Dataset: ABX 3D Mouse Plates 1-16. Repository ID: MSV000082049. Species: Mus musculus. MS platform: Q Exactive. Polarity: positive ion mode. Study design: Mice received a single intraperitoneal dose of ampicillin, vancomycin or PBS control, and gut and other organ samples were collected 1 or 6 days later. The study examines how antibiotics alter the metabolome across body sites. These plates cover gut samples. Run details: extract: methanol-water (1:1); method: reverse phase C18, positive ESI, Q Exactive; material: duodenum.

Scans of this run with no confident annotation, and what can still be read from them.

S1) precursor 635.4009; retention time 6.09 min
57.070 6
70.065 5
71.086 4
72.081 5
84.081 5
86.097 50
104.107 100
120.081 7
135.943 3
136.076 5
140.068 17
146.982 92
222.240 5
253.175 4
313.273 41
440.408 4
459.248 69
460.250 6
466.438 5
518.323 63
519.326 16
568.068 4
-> Fragments with one fitting formula: 136.076 C8H10NO+, 120.081 C8H10N+, 104.107 C5H14NO+, 86.097 C5H12N+, 84.081 C5H10N+, 72.081 C4H10N+, 70.065 C4H8N+, 57.070 C4H9+.

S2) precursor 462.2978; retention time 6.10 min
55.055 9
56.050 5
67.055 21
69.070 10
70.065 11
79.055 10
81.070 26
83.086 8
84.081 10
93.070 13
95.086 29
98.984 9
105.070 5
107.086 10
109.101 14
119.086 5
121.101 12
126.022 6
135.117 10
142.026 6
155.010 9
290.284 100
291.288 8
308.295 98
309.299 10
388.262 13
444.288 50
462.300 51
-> Likely the lipid LPE O-18:3 (C23H44NO6P, [M+H]+).
Peak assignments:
462.300: C23H45NO6P+ precursor
444.288: C23H43NO5P+ (loss of H2O)
388.262: C20H39NO4P+ (loss of C3H6O2)
308.295: C20H38NO+ (loss of C3H7O5P)
290.284: C20H36N+ (loss of C3H9O6P)
155.010: C3H8O5P+
142.026: C2H9NO4P+
135.117: C10H15+
121.101: C9H13+
119.086: C9H11+
109.101: C8H13+
107.086: C8H11+
105.070: C8H9+
98.984: H4O4P+
95.086: C7H11+
93.070: C7H9+
84.081: C5H10N+
83.086: C6H11+
81.070: C6H9+
79.055: C6H7+
70.065: C4H8N+
69.070: C5H9+
67.055: C5H7+
56.050: C3H6N+
55.055: C4H7+

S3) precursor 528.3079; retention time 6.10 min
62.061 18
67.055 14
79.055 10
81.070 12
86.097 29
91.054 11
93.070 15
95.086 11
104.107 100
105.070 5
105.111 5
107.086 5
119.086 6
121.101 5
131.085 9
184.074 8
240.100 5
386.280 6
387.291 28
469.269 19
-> Ion formula probably C27H47NO7P+.
Peak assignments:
387.291: C25H39O3+ (loss of C2H8NO4P)
240.100: C8H19NO5P+
184.074: C5H15NO4P+
131.085: C10H11+
121.101: C9H13+
119.086: C9H11+
107.086: C8H11+
105.070: C8H9+
104.107: C5H14NO+
95.086: C7H11+
93.070: C7H9+
91.054: C7H7+
86.097: C5H12N+
81.070: C6H9+
79.055: C6H7+
67.055: C5H7+
62.061: C2H8NO+

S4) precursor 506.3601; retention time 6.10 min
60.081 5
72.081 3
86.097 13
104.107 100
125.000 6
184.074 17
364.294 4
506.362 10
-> Likely the lipid LPC O-18:2 (C26H52NO6P, [M+H]+).
Peak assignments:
506.362: C26H53NO6P+ precursor
184.074: C5H15NO4P+
125.000: C2H6O4P+
104.107: C5H14NO+
86.097: C5H12N+
60.081: C3H10N+

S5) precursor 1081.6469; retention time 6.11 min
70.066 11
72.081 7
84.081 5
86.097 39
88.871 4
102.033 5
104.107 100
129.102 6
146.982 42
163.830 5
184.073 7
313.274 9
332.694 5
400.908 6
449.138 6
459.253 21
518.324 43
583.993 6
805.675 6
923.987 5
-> Fragments with one fitting formula: 104.107 C5H14NO+, 86.097 C5H12N+, 72.081 C4H10N+, 70.066 C4H8N+.

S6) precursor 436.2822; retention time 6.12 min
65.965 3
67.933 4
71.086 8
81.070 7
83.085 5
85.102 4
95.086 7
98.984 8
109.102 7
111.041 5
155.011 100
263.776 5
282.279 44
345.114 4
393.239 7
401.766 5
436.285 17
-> Likely the lipid LPE 16:0 (C21H44NO7P, [M+H-H2O]+).
Peak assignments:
436.285: C21H43NO6P+ precursor
393.239: C19H38O6P+ (loss of C2H5N)
282.279: C18H36NO+ (loss of C3H7O5P)
155.011: C3H8O5P+
109.102: C8H13+
98.984: H4O4P+
95.086: C7H11+
85.102: C6H13+
83.085: C6H11+
81.070: C6H9+
71.086: C5H11+

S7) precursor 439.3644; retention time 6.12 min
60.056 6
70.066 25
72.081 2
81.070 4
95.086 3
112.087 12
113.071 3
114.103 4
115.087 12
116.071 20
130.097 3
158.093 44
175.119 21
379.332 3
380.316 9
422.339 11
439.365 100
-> A weak lead: FA 18:1 amide of arginine, C24H46N4O3, [M+H]+.
Peak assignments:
439.365: C24H47N4O3+ precursor
422.339: C24H44N3O3+ (loss of NH3)
380.316: C23H42NO3+ (loss of CH5N3)
379.332: C23H43N2O2+ (loss of CH4N2O)
175.119: C6H15N4O2+
158.093: C6H12N3O2+
130.097: C5H12N3O+
116.071: C5H10NO2+
115.087: C5H11N2O+
114.103: C5H12N3+
113.071: C5H9N2O+
112.087: C5H10N3+
95.086: C7H11+
81.070: C6H9+
70.066: C4H8N+

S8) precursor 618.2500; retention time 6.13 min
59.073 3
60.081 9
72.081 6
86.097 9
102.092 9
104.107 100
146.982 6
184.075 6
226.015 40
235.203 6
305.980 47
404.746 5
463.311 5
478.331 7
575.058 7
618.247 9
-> Fragments with one fitting formula: 104.107 C5H14NO+, 102.092 C5H12NO+, 86.097 C5H12N+, 72.081 C4H10N+, 60.081 C3H10N+.

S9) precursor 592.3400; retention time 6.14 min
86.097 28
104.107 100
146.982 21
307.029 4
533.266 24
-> Likely the lipid LPC 22:5 (C30H52NO7P, [M+Na]+).
Peak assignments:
533.266: C27H43NaO7P+ (loss of C3H9N)
146.982: C2H5NaO4P+
104.107: C5H14NO+
86.097: C5H12N+

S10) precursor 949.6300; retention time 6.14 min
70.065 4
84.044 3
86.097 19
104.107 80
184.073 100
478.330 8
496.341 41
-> Fragments with one fitting formula: 104.107 C5H14NO+, 86.097 C5H12N+.

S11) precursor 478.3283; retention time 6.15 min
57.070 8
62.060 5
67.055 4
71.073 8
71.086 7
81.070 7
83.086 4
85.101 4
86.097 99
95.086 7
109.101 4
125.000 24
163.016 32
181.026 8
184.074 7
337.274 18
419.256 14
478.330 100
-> Likely the lipid LPC 16:0 (C24H50NO7P, [M+H-H2O]+).
Peak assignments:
478.330: C24H49NO6P+ precursor
419.256: C21H40O6P+ (loss of C3H9N)
337.274: C21H37O3+ (loss of C3H12NO3P)
184.074: C5H15NO4P+
181.026: C5H10O5P+
163.016: C5H8O4P+
125.000: C2H6O4P+
109.101: C8H13+
95.086: C7H11+
86.097: C5H12N+
81.070: C6H9+
71.086: C5H11+
67.055: C5H7+
62.060: C2H8NO+
57.070: C4H9+

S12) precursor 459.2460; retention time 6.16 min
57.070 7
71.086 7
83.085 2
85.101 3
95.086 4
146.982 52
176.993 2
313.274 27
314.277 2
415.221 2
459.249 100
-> Ion formula probably C21H41NaO7P+.
Ranked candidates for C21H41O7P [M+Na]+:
CCCCCCCCCCCCCCCC(=O)OCC(O)COP1(=O)OCCO1 (in silico) (0.12)
other (0.88)
Peak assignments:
459.249: C21H41NaO7P+ precursor
313.274: C19H37O3+ (loss of C2H4NaO4P)
176.993: C3H7NaO5P+
146.982: C2H5NaO4P+
95.086: C7H11+
85.101: C6H13+
83.085: C6H11+
71.086: C5H11+
57.070: C4H9+

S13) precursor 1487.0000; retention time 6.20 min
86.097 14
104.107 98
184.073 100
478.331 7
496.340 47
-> Fragments with one fitting formula: 104.107 C5H14NO+, 86.097 C5H12N+.

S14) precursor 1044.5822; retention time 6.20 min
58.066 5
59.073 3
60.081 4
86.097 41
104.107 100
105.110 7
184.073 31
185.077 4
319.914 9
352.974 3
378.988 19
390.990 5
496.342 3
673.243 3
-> Fragments with one fitting formula: 104.107 C5H14NO+, 86.097 C5H12N+.

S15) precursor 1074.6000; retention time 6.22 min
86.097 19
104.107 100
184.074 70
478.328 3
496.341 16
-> Fragments with one fitting formula: 104.107 C5H14NO+, 86.097 C5H12N+.

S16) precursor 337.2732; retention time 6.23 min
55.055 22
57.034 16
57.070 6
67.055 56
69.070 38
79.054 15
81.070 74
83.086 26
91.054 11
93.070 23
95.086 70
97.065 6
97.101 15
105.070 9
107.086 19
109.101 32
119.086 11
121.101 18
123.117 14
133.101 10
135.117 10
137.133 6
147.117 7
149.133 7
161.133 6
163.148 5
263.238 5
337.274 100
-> Likely the lipid MG 18:2 (C21H38O4, [M+H-H2O]+).
Peak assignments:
337.274: C21H37O3+ precursor
263.238: C18H31O+ (loss of C3H6O2)
163.148: C12H19+ (loss of C9H18O3)
161.133: C12H17+ (loss of C9H20O3)
149.133: C11H17+ (loss of C10H20O3)
147.117: C11H15+ (loss of C10H22O3)
137.133: C10H17+
135.117: C10H15+
133.101: C10H13+
123.117: C9H15+
121.101: C9H13+
119.086: C9H11+
109.101: C8H13+
107.086: C8H11+
105.070: C8H9+
97.101: C7H13+
97.065: C6H9O+
95.086: C7H11+
93.070: C7H9+
91.054: C7H7+
83.086: C6H11+
81.070: C6H9+
79.054: C6H7+
69.070: C5H9+
67.055: C5H7+
57.070: C4H9+
57.034: C3H5O+
55.055: C4H7+

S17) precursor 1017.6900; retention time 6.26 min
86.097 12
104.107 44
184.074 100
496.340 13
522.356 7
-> Fragments with one fitting formula: 104.107 C5H14NO+, 86.097 C5H12N+.

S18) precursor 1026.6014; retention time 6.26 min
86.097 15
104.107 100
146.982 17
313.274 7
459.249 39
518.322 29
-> Fragments with one fitting formula: 104.107 C5H14NO+, 86.097 C5H12N+.

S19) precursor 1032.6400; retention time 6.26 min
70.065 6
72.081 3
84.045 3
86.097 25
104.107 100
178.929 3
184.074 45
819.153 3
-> Fragments with one fitting formula: 104.107 C5H14NO+, 86.097 C5H12N+, 70.065 C4H8N+.
